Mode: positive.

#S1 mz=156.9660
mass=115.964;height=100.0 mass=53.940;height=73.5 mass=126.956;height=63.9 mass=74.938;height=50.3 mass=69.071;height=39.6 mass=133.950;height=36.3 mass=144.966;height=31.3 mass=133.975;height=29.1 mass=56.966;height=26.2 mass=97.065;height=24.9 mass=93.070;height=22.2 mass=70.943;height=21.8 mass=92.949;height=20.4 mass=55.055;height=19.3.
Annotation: Likely inorganic or metal-containing ion. RT 99 s.

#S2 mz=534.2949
mass=104.108;height=100.0 [C5H14NO+] mass=475.223;height=25.0 [C21H41KO7P+ loss of C3H9N] mass=86.097;height=23.3 [C5H12N+] mass=534.294;height=19.4 [C24H50KNO7P+ (precursor)] mass=184.074;height=7.6 mass=60.082;height=4.2 [C3H10N+] mass=69.034;height=3.6 mass=71.074;height=2.8.
Annotation: Likely the lipid LPC 16:0 (C24H50NO7P, [M+K]+). RT 176 s.

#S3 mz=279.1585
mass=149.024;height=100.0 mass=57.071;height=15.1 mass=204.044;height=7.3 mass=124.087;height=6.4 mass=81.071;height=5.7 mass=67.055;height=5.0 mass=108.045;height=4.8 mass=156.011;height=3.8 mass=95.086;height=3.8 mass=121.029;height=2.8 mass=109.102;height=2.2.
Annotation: Low-mass fragments fit 124.087 C6H10N3+, 81.071 C6H9+, 57.071 C4H9+. Tentative formulas, best first: C16H23O4+, score 0.44. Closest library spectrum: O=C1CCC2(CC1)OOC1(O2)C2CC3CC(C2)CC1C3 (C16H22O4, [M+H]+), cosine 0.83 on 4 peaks; too weak to name it. RT 186 s.

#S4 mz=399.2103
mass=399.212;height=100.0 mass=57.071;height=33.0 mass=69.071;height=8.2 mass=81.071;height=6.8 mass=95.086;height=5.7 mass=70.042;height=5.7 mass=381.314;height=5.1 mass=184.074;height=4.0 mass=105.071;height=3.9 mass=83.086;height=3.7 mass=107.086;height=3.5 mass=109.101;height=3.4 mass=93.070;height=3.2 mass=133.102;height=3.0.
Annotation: Low-mass fragments fit 133.102 C10H13+, 109.101 C8H13+, 107.086 C8H11+, 105.071 C8H9+, 95.086 C7H11+, 93.070 C7H9+, 83.086 C6H11+, 81.071 C6H9+, 69.071 C5H9+, 57.071 C4H9+. No formula scored well. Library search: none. RT 202 s.

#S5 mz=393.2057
mass=172.116;height=100.0 [C9H18NS+] mass=57.071;height=58.3 [C4H9+] mass=116.053;height=42.1 [C5H10NS+] mass=204.088;height=17.0 [C9H18NS2+] mass=59.991;height=13.5 [CH2NS+] mass=55.055;height=6.5 [C4H7+] mass=155.011;height=6.3 mass=83.086;height=3.7 mass=147.080;height=3.7 mass=98.985;height=3.3 mass=150.027;height=3.3 mass=231.173;height=3.2 mass=95.086;height=2.7 mass=71.086;height=2.5.
Annotation: Likely formula C18H36N2OS3 ([M+H]+, ion C18H37N2OS3+). RT 206 s.
Ranked candidates for C18H36N2OS3 [M+H]+: CCCCN(CCCC)C(=O)SSC(=S)N(CCCC)CCCC (in silico), p=0.16; CCCCN(CCCC)C(=S)S(=O)C(=S)N(CCCC)CCCC (in silico), p=0.03; none of these, p=0.81

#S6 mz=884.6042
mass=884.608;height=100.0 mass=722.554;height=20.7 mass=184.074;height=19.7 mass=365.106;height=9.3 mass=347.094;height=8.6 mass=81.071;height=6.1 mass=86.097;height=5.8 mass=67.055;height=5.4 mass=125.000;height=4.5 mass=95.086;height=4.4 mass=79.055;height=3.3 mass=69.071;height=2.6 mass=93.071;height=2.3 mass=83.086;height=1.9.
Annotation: Neutral losses: C6H10O5 to 722.554. Low-mass fragments fit 95.086 C7H11+, 93.071 C7H9+, 86.097 C5H12N+, 83.086 C6H11+, 81.071 C6H9+, 79.055 C6H7+, 69.071 C5H9+, 67.055 C5H7+. No formula scored well. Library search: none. RT 215 s.

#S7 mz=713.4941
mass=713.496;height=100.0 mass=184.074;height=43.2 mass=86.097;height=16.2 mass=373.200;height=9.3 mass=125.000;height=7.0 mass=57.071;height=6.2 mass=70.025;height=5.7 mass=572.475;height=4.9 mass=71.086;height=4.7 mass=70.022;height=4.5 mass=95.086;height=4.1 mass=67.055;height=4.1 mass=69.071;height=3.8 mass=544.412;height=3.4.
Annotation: Low-mass fragments fit 95.086 C7H11+, 86.097 C5H12N+, 71.086 C5H11+, 69.071 C5H9+, 67.055 C5H7+, 57.071 C4H9+. No formula scored well. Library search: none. RT 221 s.

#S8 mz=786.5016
mass=120.966;height=100.0 mass=164.009;height=75.1 [C2H8NNaO4P+] mass=645.485;height=64.8 mass=786.503;height=29.0 [C43H74NNaO8P+ (precursor)] mass=184.074;height=27.6 mass=743.463;height=27.3 [C41H69NaO8P+ loss of C2H5N] mass=91.055;height=25.1 [C7H7+] mass=67.055;height=21.6 [C5H7+] mass=57.071;height=19.9 [C4H9+] mass=79.055;height=18.4 [C6H7+] mass=81.071;height=16.9 [C6H9+] mass=95.086;height=15.6 [C7H11+] mass=71.086;height=13.8 [C5H11+] mass=105.070;height=11.9 [C8H9+].
Annotation: Ion formula C43H74NNaO8P+; adduct and structure open. RT 223 s.

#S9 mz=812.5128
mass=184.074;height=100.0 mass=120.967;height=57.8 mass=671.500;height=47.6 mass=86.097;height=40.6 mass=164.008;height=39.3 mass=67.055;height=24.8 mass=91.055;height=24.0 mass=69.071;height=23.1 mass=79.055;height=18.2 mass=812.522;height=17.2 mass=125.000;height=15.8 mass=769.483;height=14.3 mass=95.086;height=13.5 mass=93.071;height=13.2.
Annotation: Neutral losses: C2H8NO4P to 671.500. Low-mass fragments fit 95.086 C7H11+, 93.071 C7H9+, 91.055 C7H7+, 86.097 C5H12N+, 79.055 C6H7+, 69.071 C5H9+, 67.055 C5H7+. Often a marker: 91.055 (benzyl or tropylium); isomers are possible. No formula scored well. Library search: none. RT 229 s.

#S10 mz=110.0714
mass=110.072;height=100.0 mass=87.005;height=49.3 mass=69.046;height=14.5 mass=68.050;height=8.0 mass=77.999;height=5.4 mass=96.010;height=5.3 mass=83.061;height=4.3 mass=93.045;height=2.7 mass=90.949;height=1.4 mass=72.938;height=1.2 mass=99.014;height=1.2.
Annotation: Likely formula C5H7N3 ([M+H]+, ion C5H8N3+). RT 273 s.

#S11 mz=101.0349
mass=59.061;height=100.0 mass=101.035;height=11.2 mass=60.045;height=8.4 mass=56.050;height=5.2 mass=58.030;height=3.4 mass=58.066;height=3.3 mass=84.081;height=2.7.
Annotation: No formula scored well. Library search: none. RT 307 s.

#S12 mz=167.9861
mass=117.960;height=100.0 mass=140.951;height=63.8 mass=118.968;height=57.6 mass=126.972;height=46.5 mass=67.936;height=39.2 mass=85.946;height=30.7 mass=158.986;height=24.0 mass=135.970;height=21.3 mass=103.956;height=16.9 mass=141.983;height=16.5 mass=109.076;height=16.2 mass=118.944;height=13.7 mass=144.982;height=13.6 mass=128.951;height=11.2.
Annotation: Likely inorganic or metal-containing ion. RT 338 s.

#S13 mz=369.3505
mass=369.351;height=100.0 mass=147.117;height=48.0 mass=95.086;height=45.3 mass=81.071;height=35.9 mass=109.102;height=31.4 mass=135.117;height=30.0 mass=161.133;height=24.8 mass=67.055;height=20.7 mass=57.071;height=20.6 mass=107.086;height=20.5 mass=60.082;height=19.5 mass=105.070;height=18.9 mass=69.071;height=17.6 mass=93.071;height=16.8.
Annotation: Low-mass fragments fit 161.133 C12H17+, 147.117 C11H15+, 135.117 C10H15+, 109.102 C8H13+, 107.086 C8H11+, 105.070 C8H9+, 95.086 C7H11+, 93.071 C7H9+, 81.071 C6H9+, 69.071 C5H9+, 67.055 C5H7+, 60.082 C3H10N+, 57.071 C4H9+. No formula scored well. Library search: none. RT 339 s.

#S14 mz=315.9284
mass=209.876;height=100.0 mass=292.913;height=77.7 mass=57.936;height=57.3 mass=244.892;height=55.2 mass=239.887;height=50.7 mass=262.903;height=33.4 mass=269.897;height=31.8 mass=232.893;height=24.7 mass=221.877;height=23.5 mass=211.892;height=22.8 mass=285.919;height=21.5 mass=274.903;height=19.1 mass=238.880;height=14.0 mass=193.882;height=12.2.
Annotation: Likely inorganic or metal-containing ion. RT 340 s.

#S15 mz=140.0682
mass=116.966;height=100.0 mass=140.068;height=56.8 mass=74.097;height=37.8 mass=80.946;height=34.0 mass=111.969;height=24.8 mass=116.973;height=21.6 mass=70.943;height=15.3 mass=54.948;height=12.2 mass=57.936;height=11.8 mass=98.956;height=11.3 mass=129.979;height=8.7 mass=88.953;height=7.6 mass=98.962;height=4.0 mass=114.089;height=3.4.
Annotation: Likely inorganic or metal-containing ion. RT 395 s.

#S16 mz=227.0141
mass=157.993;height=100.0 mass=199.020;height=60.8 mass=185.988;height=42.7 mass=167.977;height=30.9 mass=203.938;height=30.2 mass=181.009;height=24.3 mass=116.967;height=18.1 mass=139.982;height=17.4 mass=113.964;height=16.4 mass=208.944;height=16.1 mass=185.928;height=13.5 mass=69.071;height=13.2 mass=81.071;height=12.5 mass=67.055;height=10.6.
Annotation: Neutral losses: CO to 199.020, CH2O2 to 181.009. No formula scored well. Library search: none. RT 422 s.

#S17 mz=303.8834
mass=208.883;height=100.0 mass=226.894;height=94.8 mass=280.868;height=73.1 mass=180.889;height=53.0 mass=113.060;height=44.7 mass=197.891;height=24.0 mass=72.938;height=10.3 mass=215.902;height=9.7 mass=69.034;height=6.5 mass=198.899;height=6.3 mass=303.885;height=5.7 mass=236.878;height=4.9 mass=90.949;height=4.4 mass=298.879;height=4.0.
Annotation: Likely inorganic or metal-containing ion. RT 449 s.

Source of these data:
MS platform: Q Exactive Plus
Preparation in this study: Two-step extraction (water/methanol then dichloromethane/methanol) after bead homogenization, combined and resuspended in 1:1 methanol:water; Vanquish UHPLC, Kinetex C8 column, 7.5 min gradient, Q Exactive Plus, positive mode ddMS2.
This injection: method: C8 reverse phase, positive polarity, ddMS2, Q Exactive Plus; run type: pooled QC
Data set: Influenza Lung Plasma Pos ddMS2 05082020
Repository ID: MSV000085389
